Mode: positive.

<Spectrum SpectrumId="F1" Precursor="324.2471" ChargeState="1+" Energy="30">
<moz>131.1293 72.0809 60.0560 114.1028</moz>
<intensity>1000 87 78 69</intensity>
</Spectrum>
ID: Low-mass fragments fit 131.1293 C5H15N4+, 114.1028 C5H12N3+, 72.0809 C4H10N+. No confident formula. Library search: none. Observed at 528 s.

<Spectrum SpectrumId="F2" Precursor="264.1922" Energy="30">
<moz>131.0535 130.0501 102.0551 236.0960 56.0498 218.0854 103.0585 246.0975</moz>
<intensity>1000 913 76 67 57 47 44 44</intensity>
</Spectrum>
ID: Low-mass fragments fit 102.0551 C4H8NO2+, 56.0498 C3H6N+. No confident formula. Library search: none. The spectrum may be mixed. Observed at 588 s.

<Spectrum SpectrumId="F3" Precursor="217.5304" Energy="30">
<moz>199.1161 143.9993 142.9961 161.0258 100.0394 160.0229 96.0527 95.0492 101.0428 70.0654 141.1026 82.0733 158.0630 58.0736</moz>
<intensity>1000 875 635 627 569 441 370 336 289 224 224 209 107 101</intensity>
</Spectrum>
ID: No confident formula. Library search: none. Observed at 185 s.

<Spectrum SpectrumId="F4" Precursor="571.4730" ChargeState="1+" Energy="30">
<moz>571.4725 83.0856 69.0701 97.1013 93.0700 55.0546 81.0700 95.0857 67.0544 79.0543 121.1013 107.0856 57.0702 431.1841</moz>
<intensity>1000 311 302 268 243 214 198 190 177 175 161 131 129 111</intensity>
<annotation>"C37H63O4+ precursor" "C6H11+" "C5H9+" "C7H13+" "C7H9+" "C4H7+" "C6H9+" "C7H11+" "C5H7+" "C6H7+" "C9H13+" "C8H11+" "C4H9+" ""</annotation>
</Spectrum>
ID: Tentative composition C37H63O4+. Observed at 82 s.

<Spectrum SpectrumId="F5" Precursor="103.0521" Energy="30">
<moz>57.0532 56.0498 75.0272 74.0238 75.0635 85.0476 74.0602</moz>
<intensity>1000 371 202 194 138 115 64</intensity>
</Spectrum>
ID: Low-mass fragments fit 74.0238 C2H4NO2+, 56.0498 C3H6N+. No confident formula. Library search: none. The spectrum may be mixed. Observed at 560 s.

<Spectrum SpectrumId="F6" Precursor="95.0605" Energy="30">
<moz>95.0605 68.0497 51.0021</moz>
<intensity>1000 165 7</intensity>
<annotation>"C5H7N2+ precursor" "C4H6N+ loss of HCN" ""</annotation>
</Spectrum>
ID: Likely formula C5H6N2 ([M+H]+, ion C5H7N2+). Estimated probability 0.89. Observed at 560 s.
Structure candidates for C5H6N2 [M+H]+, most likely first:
  1-Vinylimidazole, C=Cn1ccnc1: 0.28
  3-Pyridinamine, Nc1cccnc1: 0.05
  something else: 0.67

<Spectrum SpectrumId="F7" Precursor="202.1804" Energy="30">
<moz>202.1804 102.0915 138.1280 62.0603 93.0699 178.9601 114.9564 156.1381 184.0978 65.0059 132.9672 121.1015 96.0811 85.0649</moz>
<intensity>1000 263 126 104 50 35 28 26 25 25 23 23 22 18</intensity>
<annotation>"C11H24NO2+ precursor" "C5H12NO+" "C9H16N+ loss of C2H8O2" "C2H8NO+" "C7H9+" "" "" "C9H18NO+ loss of C2H6O" "" "" "" "C9H13+ loss of C2H11NO2" "C6H10N+" "C5H9O+"</annotation>
</Spectrum>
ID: [M+H]+ of C11H23NO2; best candidate, uncertain: 4-Hydroxy-1-(2-hydroxyethyl)-2,2,6,6-tetramethylpiperidine, CC1(C)CC(O)CC(C)(C)N1CCO. Estimated probability 0.52. Observed at 218 s.
Structure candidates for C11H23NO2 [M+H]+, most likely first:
  4-Hydroxy-1-(2-hydroxyethyl)-2,2,6,6-tetramethylpiperidine, CC1(C)CC(O)CC(C)(C)N1CCO: 0.52
  1-ethoxy-2,2,6,6-tetramethylpiperidin-4-ol, CCON1C(C)(C)CC(O)CC1(C)C: 0.18
  something else: 0.30

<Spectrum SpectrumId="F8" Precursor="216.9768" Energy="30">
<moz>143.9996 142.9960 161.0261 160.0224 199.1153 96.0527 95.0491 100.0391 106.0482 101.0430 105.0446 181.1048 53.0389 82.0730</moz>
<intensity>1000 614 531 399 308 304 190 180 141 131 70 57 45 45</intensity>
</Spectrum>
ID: No confident formula. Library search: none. Observed at 183 s.

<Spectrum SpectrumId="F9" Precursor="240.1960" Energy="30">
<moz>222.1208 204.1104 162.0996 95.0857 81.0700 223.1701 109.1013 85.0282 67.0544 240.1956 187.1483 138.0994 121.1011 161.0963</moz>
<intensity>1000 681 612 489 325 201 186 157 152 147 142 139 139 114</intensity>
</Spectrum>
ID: Tentative composition C14H26NO2+. Some main peaks are unassigned, so the spectrum may be mixed. Observed at 63 s.

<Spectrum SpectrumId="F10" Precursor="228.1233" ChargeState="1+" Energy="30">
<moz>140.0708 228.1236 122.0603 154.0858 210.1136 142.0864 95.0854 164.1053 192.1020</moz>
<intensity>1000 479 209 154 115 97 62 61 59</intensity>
<annotation>"C7H10NO2+ loss of C4H8O2" "C11H18NO4+ precursor" "C7H8NO+" "C8H12NO2+ loss of C3H6O2" "C11H16NO3+ loss of H2O" "C7H12NO2+ loss of C4H6O2" "C7H11+" "" "C11H14NO2+ loss of 2 H2O"</annotation>
</Spectrum>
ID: Likely formula C11H17NO4 ([M+H]+, ion C11H18NO4+). Estimated probability 0.74. Observed at 103 s.

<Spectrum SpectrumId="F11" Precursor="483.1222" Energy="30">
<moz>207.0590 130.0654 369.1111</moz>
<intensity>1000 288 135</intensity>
<annotation>"C10H11N2OS+" "C9H8N+" ""</annotation>
</Spectrum>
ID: Tentative composition C16H27N4O9S2+. Estimated probability 0.54. Observed at 360 s.

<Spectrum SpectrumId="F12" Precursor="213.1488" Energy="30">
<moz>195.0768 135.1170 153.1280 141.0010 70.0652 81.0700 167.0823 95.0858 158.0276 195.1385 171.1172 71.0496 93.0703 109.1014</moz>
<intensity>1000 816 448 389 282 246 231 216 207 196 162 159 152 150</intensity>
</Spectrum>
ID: Losses from the precursor: H2O to 195.1385, C2H4O2 to 153.1280. Low-mass fragments fit 153.1280 C10H17O+, 135.1170 C10H15+, 109.1014 C8H13+, 95.0858 C7H11+, 93.0703 C7H9+, 81.0700 C6H9+, 71.0496 C4H7O+. No confident formula. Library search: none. Observed at 247 s.

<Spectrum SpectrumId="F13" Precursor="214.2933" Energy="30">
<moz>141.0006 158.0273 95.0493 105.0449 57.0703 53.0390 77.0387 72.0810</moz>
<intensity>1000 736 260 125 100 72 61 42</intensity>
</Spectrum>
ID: No confident formula. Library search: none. The spectrum may be mixed. Observed at 534 s.

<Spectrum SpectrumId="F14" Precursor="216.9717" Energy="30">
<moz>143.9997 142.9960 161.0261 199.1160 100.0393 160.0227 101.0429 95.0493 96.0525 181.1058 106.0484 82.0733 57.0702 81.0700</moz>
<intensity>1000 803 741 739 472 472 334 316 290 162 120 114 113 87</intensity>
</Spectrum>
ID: No confident formula. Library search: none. Observed at 183 s.

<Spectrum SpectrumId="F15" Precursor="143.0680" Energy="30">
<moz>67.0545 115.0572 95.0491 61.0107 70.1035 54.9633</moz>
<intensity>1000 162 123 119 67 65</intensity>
<annotation>"C5H7+ loss of H5NaO3" "" "" "" "" ""</annotation>
</Spectrum>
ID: [M+Na]+ of C5H12O3; best candidate, uncertain: 2-(2-Methoxyethoxy)ethanol, COCCOCCO. Likely class: Organooxygen compounds. Another ion of the same compound would help confirm this. Estimated probability 0.55. Observed at 71 s.

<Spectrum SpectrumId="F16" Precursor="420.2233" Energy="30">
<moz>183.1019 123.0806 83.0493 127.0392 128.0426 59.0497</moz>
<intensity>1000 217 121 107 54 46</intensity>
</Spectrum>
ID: Candidate ion formulas, none certain: C19H34NO9+ 0.85. If right, neutral C19H30O9, [M+NH4]+. Under C19H34NO9+: assigned ions: 183.1019 C10H15O3+, 127.0392 C6H7O3+, 123.0806 C8H11O+, 83.0493 C5H7O+, 59.0497 C3H7O+. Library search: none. Observed at 116 s.

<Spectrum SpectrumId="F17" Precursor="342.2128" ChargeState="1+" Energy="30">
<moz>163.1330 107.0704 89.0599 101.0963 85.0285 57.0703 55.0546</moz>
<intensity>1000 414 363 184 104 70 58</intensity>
<annotation>"C8H19O3+" "C4H11O3+" "C4H9O2+" "C6H13O+" "C4H5O2+" "C4H9+" "C4H7+"</annotation>
</Spectrum>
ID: Likely CCCCOCCOCCOC1OC(CO)C(O)C(O)C1O or a close isomer (C14H28O8, [M+NH4]+). Estimated probability 0.74. Observed at 144 s.
Structure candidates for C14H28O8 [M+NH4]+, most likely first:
  CCCCOCCOCCOC1OC(CO)C(O)C(O)C1O: 0.74
  something else: 0.26

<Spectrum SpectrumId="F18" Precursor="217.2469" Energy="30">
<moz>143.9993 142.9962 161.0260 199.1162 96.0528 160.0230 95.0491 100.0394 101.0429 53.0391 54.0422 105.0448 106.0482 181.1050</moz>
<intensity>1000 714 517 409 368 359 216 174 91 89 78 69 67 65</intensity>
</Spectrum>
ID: No confident formula. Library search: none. Observed at 183 s.

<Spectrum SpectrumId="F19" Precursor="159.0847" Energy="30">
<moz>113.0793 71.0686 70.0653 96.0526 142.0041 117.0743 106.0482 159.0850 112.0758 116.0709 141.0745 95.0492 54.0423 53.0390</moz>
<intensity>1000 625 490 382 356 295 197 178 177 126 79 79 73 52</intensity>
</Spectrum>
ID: Losses from the precursor: C2H2O to 117.0743, CH2O2 to 113.0793. Low-mass fragments fit 53.0390 C4H5+. No confident formula. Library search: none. Observed at 355 s.

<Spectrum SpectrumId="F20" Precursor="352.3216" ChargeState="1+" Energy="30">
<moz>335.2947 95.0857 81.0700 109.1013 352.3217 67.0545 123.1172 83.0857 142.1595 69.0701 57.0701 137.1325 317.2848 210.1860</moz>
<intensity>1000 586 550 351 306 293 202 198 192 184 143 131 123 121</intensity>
<annotation>"C22H39O2+ loss of NH3" "C7H11+" "C6H9+" "C8H13+" "C22H42NO2+ precursor" "C5H7+" "C9H15+" "C6H11+" "" "C5H9+" "C4H9+" "C10H17+" "C22H37O+ loss of H2O + NH3" "C13H24NO+"</annotation>
</Spectrum>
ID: A weak lead: FA 22:3, C22H38O2, [M+NH4]+. Estimated probability 0.50. Observed at 59 s.

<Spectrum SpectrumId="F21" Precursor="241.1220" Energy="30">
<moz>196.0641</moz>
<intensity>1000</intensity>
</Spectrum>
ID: Losses from the precursor: C2H7N to 196.0641. Candidate ion formulas, none certain: C11H18ClN4+ 0.19. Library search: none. Observed at 769 s.

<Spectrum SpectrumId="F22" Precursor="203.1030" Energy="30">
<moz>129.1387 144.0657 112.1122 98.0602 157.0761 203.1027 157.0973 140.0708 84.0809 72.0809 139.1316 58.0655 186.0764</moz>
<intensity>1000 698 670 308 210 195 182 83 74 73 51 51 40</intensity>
<annotation>"" "C6H10NO3+ loss of C2H5NO" "C7H14N+ loss of CHNO4" "C5H8NO+" "" "C8H15N2O4+ precursor" "C7H13N2O2+ loss of CH2O2" "C7H10NO2+ loss of CH5NO2" "C5H10N+" "C4H10N+" "" "C3H8N+" "C8H12NO4+ loss of NH3"</annotation>
</Spectrum>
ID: Ion formula C8H15N2O4+; adduct and structure open. Another ion of the same compound would help confirm this. Estimated probability 0.94. The spectrum may be mixed. Observed at 439 s.

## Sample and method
Source: Arabidopsis thaliana
Mass spectrometer: Thermo Q Exactive HF hybrid Orbitrap
Method: HILIC amide, positive mode
Material: plant tissue
Data set: Arabidopsis Nit1 knockout metabolomics
